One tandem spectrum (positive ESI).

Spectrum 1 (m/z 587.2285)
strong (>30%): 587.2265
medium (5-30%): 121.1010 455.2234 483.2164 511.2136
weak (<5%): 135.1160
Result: Ion formula probably C25H40NaO14+. A better scan would help confirm this. (p = 0.71). RT = 1011 s.
Peak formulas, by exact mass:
- 587.2265 precursor
- 483.2164 C22H36NaO10+
- 455.2234 C21H36NaO9+
- 135.1160 C10H15+
- 121.1010 C9H13+

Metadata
Organism or sample type: Orbicella faveolata
Instrument: impact II
Preparation in this study: Coral tissue extracted with methanol, dried and resuspended; LC-MS/MS on Bruker impact II QTOF.
Time: Fall
Setting: ECA
Health: healthy (SCTLD absent)
Material: coral tissue extract
Dataset: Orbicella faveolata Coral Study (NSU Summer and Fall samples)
